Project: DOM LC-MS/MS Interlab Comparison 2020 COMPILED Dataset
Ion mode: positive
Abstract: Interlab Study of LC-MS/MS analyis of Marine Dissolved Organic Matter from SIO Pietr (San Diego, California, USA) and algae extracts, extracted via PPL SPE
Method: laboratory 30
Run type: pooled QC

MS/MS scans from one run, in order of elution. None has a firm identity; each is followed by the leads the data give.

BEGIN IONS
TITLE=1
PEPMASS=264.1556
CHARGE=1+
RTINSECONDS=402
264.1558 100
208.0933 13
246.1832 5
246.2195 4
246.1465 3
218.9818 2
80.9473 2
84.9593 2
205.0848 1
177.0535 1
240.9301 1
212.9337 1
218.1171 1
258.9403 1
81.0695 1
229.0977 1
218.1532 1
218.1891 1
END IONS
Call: Composition C13H23NNaO3+; not identified further. Another ion of the same compound would help confirm this.

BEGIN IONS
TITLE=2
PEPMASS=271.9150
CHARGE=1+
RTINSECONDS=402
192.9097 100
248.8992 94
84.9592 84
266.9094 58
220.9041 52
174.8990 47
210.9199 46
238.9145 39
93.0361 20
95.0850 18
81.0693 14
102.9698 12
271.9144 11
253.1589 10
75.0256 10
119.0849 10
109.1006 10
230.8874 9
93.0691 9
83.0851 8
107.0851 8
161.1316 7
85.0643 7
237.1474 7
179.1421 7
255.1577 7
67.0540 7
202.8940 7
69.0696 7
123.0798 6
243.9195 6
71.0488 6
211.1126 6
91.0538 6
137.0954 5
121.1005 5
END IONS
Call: Reads as inorganic or metal-containing ion. (p = 0.80)

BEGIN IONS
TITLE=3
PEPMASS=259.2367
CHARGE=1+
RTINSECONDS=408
214.1787 100 C12H24NO2+ (C2H7N lost)
95.0849 45 C7H11+ (C7H20N2O2 lost)
179.1420 36
161.1315 35
215.1628 28
197.1525 25
81.0694 25 C6H9+ (C8H22N2O2 lost)
236.9487 23
208.9532 19
83.0849 15 C6H11+ (C8H20N2O2 lost)
109.1007 13 C8H13+ (C6H18N2O2 lost)
93.0361 11
119.0849 10 C9H11+ (C5H20N2O2 lost)
236.9199 10
85.0643 10 C5H9O+ (C9H22N2O lost)
121.1005 9 C9H13+ (C5H18N2O2 lost)
97.0643 9 C6H9O+ (C8H22N2O lost)
135.1160 9 C10H15+ (C4H16N2O2 lost)
93.0693 9 C7H9+ (C7H22N2O2 lost)
67.0540 8 C5H7+ (C9H24N2O2 lost)
80.9475 8
107.0849 8 C8H11+ (C6H20N2O2 lost)
95.0329 8
131.0848 7 C10H11+ (C4H20N2O2 lost)
69.0696 7 C5H9+ (C9H22N2O2 lost)
163.1470 7 C12H19+ (C2H12N2O2 lost)
55.0544 7 C4H7+
133.1008 7 C10H13+ (C4H18N2O2 lost)
105.0694 6 C8H9+ (C6H22N2O2 lost)
123.0797 6 C8H11O+ (C6H20N2O lost)
97.1004 6 C7H13+ (C7H18N2O2 lost)
235.9618 4
84.9593 4
199.1110 4
END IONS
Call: Tentative composition C14H31N2O2+. This spectrum alone may not be enough to confirm it. (p = 0.60)

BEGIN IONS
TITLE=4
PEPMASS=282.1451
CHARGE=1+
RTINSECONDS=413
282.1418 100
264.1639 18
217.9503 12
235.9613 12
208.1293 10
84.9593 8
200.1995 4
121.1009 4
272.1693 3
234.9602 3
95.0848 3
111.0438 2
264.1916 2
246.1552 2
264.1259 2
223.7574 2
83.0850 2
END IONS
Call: Fragments with one fitting formula: 121.1009 C9H13+, 111.0438 C6H7O2+, 95.0848 C7H11+, 83.0850 C6H11+.

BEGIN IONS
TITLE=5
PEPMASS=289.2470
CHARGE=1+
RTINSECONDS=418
226.1787 100 C13H24NO2+ (C2H9NO lost)
90.9761 64
220.9332 21
237.9068 11
180.1736 9 C12H22N+ (C3H11NO3 lost)
244.1889 8 C13H26NO3+ (C2H7N lost)
84.9592 4
163.1473 4 C12H19+ (C3H14N2O3 lost)
END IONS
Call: Tentative composition C15H33N2O3+. Another ion of the same compound would help confirm this. (p = 0.72)

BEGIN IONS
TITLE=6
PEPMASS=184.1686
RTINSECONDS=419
184.1685 100 C11H22NO+ (precursor)
101.9493 85
149.1316 72 C11H17+ (H2O + NH3 lost)
83.0850 57 C6H11+ (C5H11NO lost)
167.1420 52 C11H19O+ (NH3 lost)
69.0695 50 C5H9+ (C6H13NO lost)
119.9597 43
137.9702 35
84.9592 29
113.9630 25
100.0750 23 C5H10NO+ (C6H12 lost)
97.0642 22 C6H9O+ (C5H13N lost)
114.0907 21 C6H12NO+ (C5H10 lost)
111.0798 17 C7H11O+ (C4H11N lost)
107.0848 16 C8H11+ (C3H11NO lost)
160.9861 16
121.1005 16 C9H13+ (C2H9NO lost)
93.0694 16 C7H9+ (C4H13NO lost)
95.0849 15 C7H11+ (C4H11NO lost)
114.9650 15
125.1317 15 C9H17+ (C2H5NO lost)
131.9737 14
86.0594 14 C4H8NO+ (C7H14 lost)
117.9790 13
81.0694 13 C6H9+ (C5H13NO lost)
160.9706 13
109.1006 13 C8H13+ (C3H9NO lost)
57.0698 13 C4H9+ (C7H13NO lost)
132.9753 11
128.1063 10 C7H14NO+ (C4H8 lost)
155.9802 10
162.0063 10
97.1006 10 C7H13+ (C4H9NO lost)
55.0542 9 C4H7+ (C7H15NO lost)
143.9960 8
125.0954 8 C8H13O+ (C3H9N lost)
END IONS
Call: Composition C11H22NO+; not identified further. (p = 0.99).
Ranked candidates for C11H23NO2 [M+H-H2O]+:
- 23% 3-hydroxyundecanamide, CCCCCCCCC(O)CC(N)=O
- 77% something else

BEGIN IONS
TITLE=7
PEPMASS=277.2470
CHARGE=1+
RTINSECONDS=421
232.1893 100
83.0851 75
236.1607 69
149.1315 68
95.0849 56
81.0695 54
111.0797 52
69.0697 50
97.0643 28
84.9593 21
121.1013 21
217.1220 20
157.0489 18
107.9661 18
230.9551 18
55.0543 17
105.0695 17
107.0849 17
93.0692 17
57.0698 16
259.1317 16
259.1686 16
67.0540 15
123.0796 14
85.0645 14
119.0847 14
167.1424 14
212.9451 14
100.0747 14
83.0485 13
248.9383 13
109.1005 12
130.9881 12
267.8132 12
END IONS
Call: Mass differences fit C2H7N to 232.1893. Fragments with one fitting formula: 69.0697 C5H9+, 67.0540 C5H7+, 57.0698 C4H9+, 55.0543 C4H7+.

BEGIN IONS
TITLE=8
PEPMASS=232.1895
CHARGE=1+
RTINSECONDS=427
208.9537 100
69.0696 90 C5H9+ (C7H17NO3 lost)
83.0850 85 C6H11+ (C6H15NO3 lost)
72.0440 44 C3H6NO+ (C9H20O2 lost)
226.9641 37
81.0694 36 C6H9+ (C6H17NO3 lost)
95.0849 35 C7H11+ (C5H15NO3 lost)
97.0643 28 C6H9O+ (C6H17NO2 lost)
55.0542 28 C4H7+ (C8H19NO3 lost)
100.0751 26 C5H10NO+ (C7H16O2 lost)
57.0699 24 C4H9+ (C8H17NO3 lost)
86.0594 23 C4H8NO+ (C8H18O2 lost)
93.0693 23 C7H9+ (C5H17NO3 lost)
149.1315 22 C11H17+ (CH9NO3 lost)
107.0849 20 C8H11+ (C4H15NO3 lost)
67.0540 19 C5H7+ (C7H19NO3 lost)
114.0906 19 C6H12NO+ (C6H14O2 lost)
111.0798 18 C7H11O+ (C5H15NO2 lost)
97.1006 17 C7H13+ (C5H13NO3 lost)
128.1061 16 C7H14NO+ (C5H12O2 lost)
109.1005 15 C8H13+ (C4H13NO3 lost)
121.1004 14 C9H13+ (C3H13NO3 lost)
71.0851 12 C5H11+ (C7H15NO3 lost)
142.1219 11 C8H16NO+ (C4H10O2 lost)
71.0487 10 C4H7O+ (C8H19NO2 lost)
79.0538 10 C6H7+ (C6H19NO3 lost)
190.9424 9
84.9592 8
72.0804 8 C4H10N+ (C8H16O3 lost)
125.0953 7 C8H13O+ (C4H13NO2 lost)
59.0364 7
96.9212 7
85.0643 6 C5H9O+ (C7H17NO2 lost)
165.0895 6
161.1318 6 C12H17+ (H9NO3 lost)
167.1417 5 C11H19O+ (CH7NO2 lost)
END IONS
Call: Ion C12H26NO3+, likely [M+H]+ of C12H25NO3; structure open. (p = 0.79)
